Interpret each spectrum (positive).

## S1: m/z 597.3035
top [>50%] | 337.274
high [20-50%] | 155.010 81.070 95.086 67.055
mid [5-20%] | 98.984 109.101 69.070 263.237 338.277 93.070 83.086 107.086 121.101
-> A weak lead: LPI 18:2, C27H49O12P, [M+H]+. Observed at 5.9 min.
Annotated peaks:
  67.055 C5H7+
  69.070 C5H9+
  81.070 C6H9+
  83.086 C6H11+
  93.070 C7H9+
  95.086 C7H11+
  98.984 H4O4P+
  107.086 C8H11+
  109.101 C8H13+
  121.101 C9H13+
  155.010 C3H8O5P+
  263.237 C18H31O+
  337.274 C21H37O3+

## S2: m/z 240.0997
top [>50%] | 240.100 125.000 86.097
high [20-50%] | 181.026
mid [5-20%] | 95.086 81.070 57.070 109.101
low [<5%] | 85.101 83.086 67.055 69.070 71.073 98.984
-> The ion is C8H19NO5P+. Class: Organic phosphoric acids and derivatives. Observed at 6.1 min.
Annotated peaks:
  57.070 C4H9+
  67.055 C5H7+
  69.070 C5H9+
  81.070 C6H9+
  83.086 C6H11+
  85.101 C6H13+
  86.097 C5H12N+
  95.086 C7H11+
  109.101 C8H13+
  125.000 C2H6O4P+
  181.026 C5H10O5P+ (C3H9N lost)
  240.100 C8H19NO5P+ precursor
Candidates, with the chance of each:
  30% Glycero-3-phosphocholine, C[N+](C)(C)CCOP(=O)([O-])OCC(O)CO as [M+H-H2O]+
  21% C[N+](C)(C)CCOP(=O)(O)OCCC=O as [M]+
  6% C[N+](C)(C)CCOP(=O)([O-])OCC1CO1 as [M+H]+
  6% 2-oxopropyl 2-(trimethylazaniumyl)ethyl phosphate, CC(=O)COP(=O)([O-])OCC[N+](C)(C)C as [M]+
  37% something else

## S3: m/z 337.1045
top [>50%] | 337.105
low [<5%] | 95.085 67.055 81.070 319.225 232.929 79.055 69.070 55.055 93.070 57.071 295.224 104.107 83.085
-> Best ion formula, uncertain: C18H18NaO5+. Observed at 5.8 min.
Annotated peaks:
  55.055 C4H7+
  57.071 C4H9+
  67.055 C5H7+
  69.070 C5H9+
  79.055 C6H7+
  81.070 C6H9+
  83.085 C6H11+
  93.070 C7H9+
  95.085 C7H11+
  337.105 C18H18NaO5+ precursor

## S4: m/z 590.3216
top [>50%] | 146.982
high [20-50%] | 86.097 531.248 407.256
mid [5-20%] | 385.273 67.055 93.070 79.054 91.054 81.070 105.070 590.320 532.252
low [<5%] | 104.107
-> A weak lead: LPC 22:6, C30H50NO7P, [M+Na]+. Observed at 6.0 min.
Annotated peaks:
  67.055 C5H7+
  79.054 C6H7+
  81.070 C6H9+
  86.097 C5H12N+
  91.054 C7H7+
  93.070 C7H9+
  104.107 C5H14NO+
  105.070 C8H9+
  146.982 C2H5NaO4P+
  385.273 C25H37O3+
  531.248 C27H41NaO7P+ (C3H9N lost)
  590.320 C30H50NNaO7P+ precursor

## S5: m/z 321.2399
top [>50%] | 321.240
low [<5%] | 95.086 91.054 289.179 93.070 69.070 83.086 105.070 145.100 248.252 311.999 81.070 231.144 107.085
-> Best ion formula, uncertain: C18H34NaO3+. Observed at 5.7 min.
Annotated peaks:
  69.070 C5H9+
  81.070 C6H9+
  83.086 C6H11+
  91.054 C7H7+
  93.070 C7H9+
  95.086 C7H11+
  105.070 C8H9+
  107.085 C8H11+
  321.240 C18H34NaO3+ precursor
Candidates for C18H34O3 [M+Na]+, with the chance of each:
  23% FA 18:1+1O, CCCCCCCCC1OC1CCCCCCCC(=O)O
  77% something else

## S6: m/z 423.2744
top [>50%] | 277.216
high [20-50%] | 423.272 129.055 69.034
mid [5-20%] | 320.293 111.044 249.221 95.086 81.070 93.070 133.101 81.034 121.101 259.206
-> Best ion formula, uncertain: C24H39O6+. Observed at 6.0 min.
Annotated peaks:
  69.034 C4H5O+
  81.034 C5H5O+
  81.070 C6H9+
  93.070 C7H9+
  95.086 C7H11+
  111.044 C6H7O2+
  121.101 C9H13+
  129.055 C6H9O3+
  133.101 C10H13+
  249.221 C17H29O+
  259.206 C18H27O+
  277.216 C18H29O2+
  423.272 C24H39O6+ precursor

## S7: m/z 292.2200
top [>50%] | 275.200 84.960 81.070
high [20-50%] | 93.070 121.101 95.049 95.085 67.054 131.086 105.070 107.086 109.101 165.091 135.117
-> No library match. Formula: undetermined. Fragments with one fitting formula: 81.070 C6H9+, 67.054 C5H7+. Observed at 5.7 min.

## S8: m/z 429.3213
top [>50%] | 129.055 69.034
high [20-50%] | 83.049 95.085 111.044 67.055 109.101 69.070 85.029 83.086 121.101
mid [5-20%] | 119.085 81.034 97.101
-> Tentatively Sorbitan monooleate, CCCCCCCCC=CCCCCCCCC(=O)OCC(O)C1OCC(O)C1O or a related isomer (C24H44O6, [M+H]+). Class: Fatty Acyls. Observed at 6.1 min.
Annotated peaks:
  67.055 C5H7+
  69.034 C4H5O+
  69.070 C5H9+
  81.034 C5H5O+
  83.049 C5H7O+
  83.086 C6H11+
  85.029 C4H5O2+
  95.085 C7H11+
  97.101 C7H13+
  109.101 C8H13+
  111.044 C6H7O2+
  119.085 C9H11+
  121.101 C9H13+
  129.055 C6H9O3+
Candidates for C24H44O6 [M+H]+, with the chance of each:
  37% Sorbitan monooleate, CCCCCCCCC=CCCCCCCCC(=O)OCC(O)C1OCC(O)C1O
  5% CCCCCCCCC=CCCCCCCCC(=O)OC(CO)C1OCC(O)C1O
  58% something else

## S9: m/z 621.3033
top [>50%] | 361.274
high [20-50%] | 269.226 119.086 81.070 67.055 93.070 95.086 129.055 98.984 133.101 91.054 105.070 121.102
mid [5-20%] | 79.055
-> A weak lead: LPI 20:4, C29H49O12P, [M+H]+. Observed at 5.8 min.
Annotated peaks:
  67.055 C5H7+
  79.055 C6H7+
  81.070 C6H9+
  91.054 C7H7+
  93.070 C7H9+
  95.086 C7H11+
  98.984 H4O4P+
  105.070 C8H9+
  119.086 C9H11+
  121.102 C9H13+
  129.055 C6H9O3+
  133.101 C10H13+
  269.226 C20H29+
  361.274 C23H37O3+

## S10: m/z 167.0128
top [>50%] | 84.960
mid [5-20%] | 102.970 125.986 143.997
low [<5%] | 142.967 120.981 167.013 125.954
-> Reads as inorganic or metal-containing ion. Observed at 5.7 min.

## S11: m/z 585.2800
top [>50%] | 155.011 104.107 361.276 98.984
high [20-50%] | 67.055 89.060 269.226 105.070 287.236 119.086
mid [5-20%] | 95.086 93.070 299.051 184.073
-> Likely the lipid LPI 20:4 (C29H49O12P, [M+H-2H2O]+). Observed at 5.9 min.
Annotated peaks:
  67.055 C5H7+
  89.060 C4H9O2+
  93.070 C7H9+
  95.086 C7H11+
  98.984 H4O4P+
  105.070 C8H9+
  119.086 C9H11+
  155.011 C3H8O5P+
  184.073 C9H12O4+•
  269.226 C20H29+

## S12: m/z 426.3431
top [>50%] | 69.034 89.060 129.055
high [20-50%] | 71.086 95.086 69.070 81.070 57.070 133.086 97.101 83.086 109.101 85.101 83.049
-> Tentatively CCCCCCCCCOCCOCCOCCOCCOCCOCCO or a related isomer (C21H44O7, [M+NH4]+). Class: Organooxygen compounds. Observed at 6.0 min.
Annotated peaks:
  57.070 C4H9+
  69.034 C4H5O+
  69.070 C5H9+
  71.086 C5H11+
  81.070 C6H9+
  83.049 C5H7O+
  83.086 C6H11+
  85.101 C6H13+
  89.060 C4H9O2+
  95.086 C7H11+
  97.101 C7H13+
  109.101 C8H13+
  129.055 C6H9O3+
  133.086 C6H13O3+
Candidates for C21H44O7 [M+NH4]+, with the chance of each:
  41% CCCCCCCCCOCCOCCOCCOCCOCCOCCO
  3% CCC(C)CCCCCOCCOCCOCCOCCOCCOCCO (in silico)
  56% something else

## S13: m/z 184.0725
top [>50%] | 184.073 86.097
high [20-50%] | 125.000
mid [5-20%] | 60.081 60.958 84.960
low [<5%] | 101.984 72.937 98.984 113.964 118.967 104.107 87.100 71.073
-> Best ion formula, uncertain: C5H15NO4P+. Observed at 5.9 min.
Annotated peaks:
  60.081 C3H10N+
  86.097 C5H12N+ (H3PO4 lost)
  98.984 H4O4P+ (C5H11N lost)
  125.000 C2H6O4P+ (C3H9N lost)
  184.073 C5H15NO4P+ precursor

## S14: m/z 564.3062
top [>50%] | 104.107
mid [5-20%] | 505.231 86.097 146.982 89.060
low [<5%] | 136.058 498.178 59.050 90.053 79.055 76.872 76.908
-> A weak lead: LPC 20:5, C28H48NO7P, [M+Na]+. Observed at 5.8 min.
Annotated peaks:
  59.050 C3H7O+
  86.097 C5H12N+
  104.107 C5H14NO+
  146.982 C2H5NaO4P+
  505.231 C25H39NaO7P+ (C3H9N lost)

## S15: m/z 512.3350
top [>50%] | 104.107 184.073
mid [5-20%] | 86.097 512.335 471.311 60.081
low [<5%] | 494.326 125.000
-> A weak lead: LPC 16:0;O, C24H50NO8P, [M+H]+. Observed at 5.8 min.
Annotated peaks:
  60.081 C3H10N+
  86.097 C5H12N+
  104.107 C5H14NO+
  184.073 C5H15NO4P+
  512.335 C24H51NO8P+ precursor

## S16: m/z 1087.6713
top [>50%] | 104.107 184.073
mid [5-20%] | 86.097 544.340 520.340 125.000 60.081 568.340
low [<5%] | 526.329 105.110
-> Best ion formula, uncertain: C56H101N2O14P2+. Observed at 6.1 min.
Annotated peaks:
  60.081 C3H10N+
  86.097 C5H12N+
  104.107 C5H14NO+
  125.000 C2H6O4P+
  184.073 C5H15NO4P+

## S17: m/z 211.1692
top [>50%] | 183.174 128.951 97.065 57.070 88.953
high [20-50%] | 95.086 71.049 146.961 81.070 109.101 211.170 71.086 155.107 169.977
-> Best ion formula, uncertain: C13H23O2+. Observed at 5.8 min.
Annotated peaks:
  57.070 C4H9+
  71.049 C4H7O+
  71.086 C5H11+
  81.070 C6H9+
  95.086 C7H11+
  97.065 C6H9O+
  109.101 C8H13+
  155.107 C9H15O2+ (C4H8 lost)
  183.174 C12H23O+ (CO lost)
  211.170 C13H23O2+ precursor

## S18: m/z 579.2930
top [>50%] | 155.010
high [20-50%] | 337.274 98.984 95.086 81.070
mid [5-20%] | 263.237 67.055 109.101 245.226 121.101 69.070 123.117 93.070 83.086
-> Best ion formula, uncertain: C27H48O11P+. Class: Glycerophospholipids. Observed at 5.9 min.
Annotated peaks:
  67.055 C5H7+
  69.070 C5H9+
  81.070 C6H9+
  83.086 C6H11+
  93.070 C7H9+
  95.086 C7H11+
  98.984 H4O4P+
  109.101 C8H13+
  121.101 C9H13+
  123.117 C9H15+
  155.010 C3H8O5P+
  245.226 C18H29+
  263.237 C18H31O+
  337.274 C21H37O3+

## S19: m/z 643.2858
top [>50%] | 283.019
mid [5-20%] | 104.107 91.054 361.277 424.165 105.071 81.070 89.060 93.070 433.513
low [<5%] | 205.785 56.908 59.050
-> A weak lead: LPI 20:4, C29H49O12P, [M+Na]+. Another ion of the same compound would help confirm this. Observed at 5.8 min.
Annotated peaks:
  81.070 C6H9+
  89.060 C4H9O2+
  91.054 C7H7+
  93.070 C7H9+
  105.071 C8H9+
  283.019 C6H13NaO9P+

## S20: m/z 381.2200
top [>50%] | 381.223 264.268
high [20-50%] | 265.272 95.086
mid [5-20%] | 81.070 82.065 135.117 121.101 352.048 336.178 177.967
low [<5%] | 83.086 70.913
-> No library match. Formula: undetermined. Fragments with one fitting formula: 135.117 C10H15+, 121.101 C9H13+, 95.086 C7H11+, 83.086 C6H11+, 82.065 C5H8N+, 81.070 C6H9+. Observed at 5.8 min.

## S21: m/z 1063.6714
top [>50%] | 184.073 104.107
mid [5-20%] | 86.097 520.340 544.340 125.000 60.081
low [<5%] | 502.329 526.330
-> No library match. Formula: undetermined. Fragments with one fitting formula: 104.107 C5H14NO+, 86.097 C5H12N+, 60.081 C3H10N+. Observed at 6.1 min.

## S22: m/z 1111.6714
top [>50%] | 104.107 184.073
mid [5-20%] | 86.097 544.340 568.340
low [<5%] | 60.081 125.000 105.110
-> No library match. Formula: undetermined. Fragments with one fitting formula: 104.107 C5H14NO+, 86.097 C5H12N+. Observed at 6.1 min.

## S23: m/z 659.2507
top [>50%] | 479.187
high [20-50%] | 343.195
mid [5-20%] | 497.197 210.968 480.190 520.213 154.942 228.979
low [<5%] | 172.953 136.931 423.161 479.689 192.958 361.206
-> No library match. Candidate ion formulas, none certain: C32H46NaO9P2+ (92% of fragment height). Losses from the precursor: C6H10O5 to 497.197, C6H12O6 to 479.187. Observed at 5.9 min.

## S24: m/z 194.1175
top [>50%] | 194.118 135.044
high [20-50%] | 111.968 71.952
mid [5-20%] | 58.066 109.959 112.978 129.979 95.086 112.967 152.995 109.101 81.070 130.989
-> C11H16NO2+; most likely C11H16NO2 as [M]+. No structure assigned. Observed at 5.9 min.

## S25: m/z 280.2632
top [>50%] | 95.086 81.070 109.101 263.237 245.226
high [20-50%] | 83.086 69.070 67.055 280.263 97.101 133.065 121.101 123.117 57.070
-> The ion is C18H34NO+. Class: Fatty Acyls. Observed at 5.9 min.
Annotated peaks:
  57.070 C4H9+
  67.055 C5H7+
  69.070 C5H9+
  81.070 C6H9+
  83.086 C6H11+
  95.086 C7H11+
  97.101 C7H13+
  109.101 C8H13+
  121.101 C9H13+
  123.117 C9H15+
  245.226 C18H29+ (H2O + NH3 lost)
  263.237 C18H31O+ (NH3 lost)
  280.263 C18H34NO+ precursor

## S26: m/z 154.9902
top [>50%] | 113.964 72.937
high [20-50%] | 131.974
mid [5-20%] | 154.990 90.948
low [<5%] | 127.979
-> Reads as inorganic or metal-containing ion. Observed at 5.8 min.

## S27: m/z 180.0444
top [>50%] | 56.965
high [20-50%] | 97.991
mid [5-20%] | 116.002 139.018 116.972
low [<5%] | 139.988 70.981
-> Likely calcium adduct ion: CaC6H10N3O+. Observed at 6.1 min.

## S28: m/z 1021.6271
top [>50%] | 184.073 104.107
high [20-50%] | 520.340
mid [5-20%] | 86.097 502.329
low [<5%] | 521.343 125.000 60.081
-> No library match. Formula: undetermined. Fragments with one fitting formula: 104.107 C5H14NO+, 86.097 C5H12N+. Observed at 6.0 min.

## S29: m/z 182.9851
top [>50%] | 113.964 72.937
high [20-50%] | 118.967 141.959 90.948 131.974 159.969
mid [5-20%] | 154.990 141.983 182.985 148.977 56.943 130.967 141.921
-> Reads as inorganic or metal-containing ion. Observed at 5.9 min.

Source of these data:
Species: Mus musculus
Acquired on: Q Exactive
Study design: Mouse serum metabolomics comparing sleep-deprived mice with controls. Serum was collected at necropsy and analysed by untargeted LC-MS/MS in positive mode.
Material: serum
Method: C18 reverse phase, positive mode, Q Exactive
Health: healthy
Strain: C57BL/6N
Extract: methanol-water (4:1)
Treatment: control (no sleep deprivation)
Dataset: ONR Primary - plasma
